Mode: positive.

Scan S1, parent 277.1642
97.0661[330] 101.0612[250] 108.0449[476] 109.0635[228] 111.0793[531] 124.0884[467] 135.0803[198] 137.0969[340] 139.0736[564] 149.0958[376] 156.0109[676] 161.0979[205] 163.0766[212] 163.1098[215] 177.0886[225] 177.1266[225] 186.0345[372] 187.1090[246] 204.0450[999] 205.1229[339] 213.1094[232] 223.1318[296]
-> Best ion formula, uncertain: C13H25O6+. Another ion of the same compound would help confirm this. Some main peaks are unassigned, so the spectrum may be mixed. RT 2.3 min.

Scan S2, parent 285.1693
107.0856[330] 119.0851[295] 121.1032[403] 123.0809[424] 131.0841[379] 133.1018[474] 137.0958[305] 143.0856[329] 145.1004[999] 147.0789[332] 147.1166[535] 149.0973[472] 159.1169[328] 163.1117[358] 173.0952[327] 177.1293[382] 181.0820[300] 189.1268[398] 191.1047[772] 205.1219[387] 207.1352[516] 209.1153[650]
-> Ion C15H25O5+, likely [M+H]+ of C15H24O5; structure open. RT 3.2 min.
Fragment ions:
- 107.0856: C8H11+
- 119.0851: C9H11+
- 123.0809: C8H11O+
- 137.0958: C9H13O+
- 143.0856: C11H11+
- 147.1166: C11H15+
- 159.1169: C12H15+
- 163.1117: C11H15O+
- 173.0952: C12H13O+
- 189.1268: C13H17O+ (loss of C2H8O4)
- 205.1219: C13H17O2+ (loss of C2H8O3)

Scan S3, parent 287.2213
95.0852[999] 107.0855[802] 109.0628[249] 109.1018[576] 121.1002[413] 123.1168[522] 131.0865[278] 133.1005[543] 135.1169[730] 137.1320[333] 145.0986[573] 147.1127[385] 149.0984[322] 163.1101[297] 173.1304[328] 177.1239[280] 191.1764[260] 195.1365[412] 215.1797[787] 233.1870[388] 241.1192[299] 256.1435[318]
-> Ion formula C16H31O4+; adduct and structure open. RT 3.4 min.

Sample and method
Organism: Atta texana
Mass spectrometer: maXis
Method: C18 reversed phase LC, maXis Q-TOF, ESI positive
Material: fungus garden
Extract: dichloromethane-methanol (2:1)
Setting: fungus garden layer C
Dataset: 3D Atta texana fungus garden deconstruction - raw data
